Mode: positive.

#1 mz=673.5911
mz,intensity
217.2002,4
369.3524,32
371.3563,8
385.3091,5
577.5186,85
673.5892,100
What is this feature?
Composition C47H77O2+; not identified further. A better scan would help confirm this. Retention time: 641 s.

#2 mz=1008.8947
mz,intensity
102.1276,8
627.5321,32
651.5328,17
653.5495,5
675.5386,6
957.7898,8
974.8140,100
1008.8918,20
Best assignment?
Best ion formula, uncertain: C65H118NO6+. Some main peaks are unassigned, so the spectrum may be mixed. Retention time: 627 s.

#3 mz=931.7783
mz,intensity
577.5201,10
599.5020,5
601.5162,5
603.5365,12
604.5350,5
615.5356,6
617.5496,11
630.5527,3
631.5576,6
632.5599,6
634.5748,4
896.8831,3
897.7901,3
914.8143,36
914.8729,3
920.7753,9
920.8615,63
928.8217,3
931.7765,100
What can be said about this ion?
Best ion formula, uncertain: C61H103O6+. A better scan would help confirm this. Retention time: 639 s.

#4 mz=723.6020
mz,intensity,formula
327.2299,4,
355.2591,2,C22H36NaO2+
369.3511,37,
692.6369,10,
697.5893,39,
723.6050,100,C49H80NaO2+ (precursor)
What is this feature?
Likely the lipid CE 22:4 (C49H80O2, [M+Na]+). This ion alone may not settle the call. Retention time: 654 s.

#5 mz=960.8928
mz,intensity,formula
102.1282,21,
603.5356,8,C39H71O4+
917.8264,9,
946.7823,5,
946.8793,100,C60H116NO6+ (CH2 lost)
947.3970,7,
960.8918,49,C61H118NO6+ (precursor)
Annotation?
Best ion formula, uncertain: C61H118NO6+. Retention time: 642 s.

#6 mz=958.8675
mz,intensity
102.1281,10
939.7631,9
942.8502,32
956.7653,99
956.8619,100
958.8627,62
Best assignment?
Best ion formula, uncertain: C61H114NO6+. The selected precursor is its M+2 isotope peak. Retention time: 619 s.

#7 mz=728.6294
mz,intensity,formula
147.1153,8,C11H15+
161.1325,6,C12H17+
201.1669,4,
215.1792,4,C16H23+
257.2247,9,C19H29+
297.2606,7,
311.2734,9,C23H35+
369.3533,25,C27H45+
381.3522,100,C28H45+
383.3670,82,C28H47+
385.3145,7,
577.5184,39,
673.5891,73,C47H77O2+ (C3H5N lost)
678.4882,9,
678.6228,29,C46H80NO2+ (C4H2 lost)
728.6284,16,C50H82NO2+ (precursor)
What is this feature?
Best ion formula, uncertain: C50H82NO2+. Class: Steroids and steroid derivatives. Retention time: 641 s.

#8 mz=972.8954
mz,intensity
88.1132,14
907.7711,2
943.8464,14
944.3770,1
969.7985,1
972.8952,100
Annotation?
Best ion formula, uncertain: C62H118NO6+. A better scan would help confirm this. Retention time: 644 s.

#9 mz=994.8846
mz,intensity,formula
88.1132,14,
561.4865,3,C36H65O4+
563.5012,3,C36H67O4+
575.5027,2,C37H67O4+
577.5159,1,C37H69O4+
587.5024,2,C38H67O4+
601.5200,2,C39H69O4+
603.5345,6,C39H71O4+
843.7475,1,C54H99O6+ (C10H17N lost)
860.7700,13,C54H102NO6+ (C10H14 lost)
977.8109,1,
994.8774,100,C64H116NO6+ (precursor)
Identity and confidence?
Best ion formula, uncertain: C64H116NO6+. A better scan would help confirm this. Retention time: 624 s.

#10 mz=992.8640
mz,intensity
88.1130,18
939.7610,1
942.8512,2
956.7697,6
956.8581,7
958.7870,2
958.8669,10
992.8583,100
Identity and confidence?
Best ion formula, uncertain: C64H114NO6+. A better scan would help confirm this. Retention time: 619 s.

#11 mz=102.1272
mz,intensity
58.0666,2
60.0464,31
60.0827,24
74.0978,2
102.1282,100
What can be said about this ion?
Best ion formula, uncertain: C6H16N+. Retention time: 653 s.

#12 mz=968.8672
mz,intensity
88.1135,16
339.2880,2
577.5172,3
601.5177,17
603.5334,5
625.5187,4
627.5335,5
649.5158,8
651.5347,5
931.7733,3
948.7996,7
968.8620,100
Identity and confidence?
Likely formula C62H110O6 ([M+NH4]+, ion C62H114NO6+). Retention time: 622 s.

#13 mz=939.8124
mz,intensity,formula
59.0628,7,
575.5020,1,
576.5079,2,
599.5023,9,
600.5067,16,
601.5192,14,
602.5214,25,
603.5347,1,
604.5370,2,
626.5229,2,
882.7613,5,C56H100NO6+ (C3H7N lost)
899.7886,2,C56H103N2O6+ (C3H4 lost)
939.8122,100,C59H107N2O6+ (precursor)
Best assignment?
Best ion formula, uncertain: C59H107N2O6+. This ion alone may not settle the call. Retention time: 621 s.

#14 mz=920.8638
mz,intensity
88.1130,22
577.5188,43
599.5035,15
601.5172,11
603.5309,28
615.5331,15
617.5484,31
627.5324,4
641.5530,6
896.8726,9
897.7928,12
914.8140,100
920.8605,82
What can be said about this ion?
Best ion formula, uncertain: C58H114NO6+. Some main peaks are unassigned, so the spectrum may be mixed. Retention time: 639 s.

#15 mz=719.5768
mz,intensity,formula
175.1450,4,
243.2112,6,C18H27+
259.2442,5,C19H31+
273.2528,5,
351.2288,7,
369.3514,100,
381.3485,37,
702.5121,6,
719.5704,26,C49H76NaO2+ (precursor)
Annotation?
Tentatively the lipid CE 22:6 (C49H76O2, [M+Na]+). Retention time: 636 s.

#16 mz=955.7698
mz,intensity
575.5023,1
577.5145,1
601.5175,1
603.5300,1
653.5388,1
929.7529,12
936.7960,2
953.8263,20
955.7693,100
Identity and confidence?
Best ion formula, uncertain: C61H104NaO6+. A better scan would help confirm this. Retention time: 626 s.

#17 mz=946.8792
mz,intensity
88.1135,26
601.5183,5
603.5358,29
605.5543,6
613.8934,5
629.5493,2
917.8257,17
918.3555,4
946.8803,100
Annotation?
Best ion formula, uncertain: C60H116NO6+. A better scan would help confirm this. Retention time: 642 s.

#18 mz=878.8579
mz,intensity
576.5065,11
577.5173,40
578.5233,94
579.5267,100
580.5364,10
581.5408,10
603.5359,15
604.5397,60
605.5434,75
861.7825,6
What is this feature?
Best ion formula, uncertain: C56H112NO5+. Retention time: 641 s.

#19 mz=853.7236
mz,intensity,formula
549.4858,8,
551.5021,15,
575.5016,34,
577.5170,8,
597.4841,1,C37H66NaO4+
603.5334,2,
853.7238,100,C53H98NaO6+ (precursor)
Which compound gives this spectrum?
Best ion formula, uncertain: C53H98NaO6+. Class: Glycerolipids. Retention time: 625 s.

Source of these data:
Source: Mus musculus
Preparation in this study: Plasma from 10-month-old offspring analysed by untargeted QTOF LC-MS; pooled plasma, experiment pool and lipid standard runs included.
Sample: treatment: maternal control diet plus BPA; material: plasma; time: 10 months
Dataset: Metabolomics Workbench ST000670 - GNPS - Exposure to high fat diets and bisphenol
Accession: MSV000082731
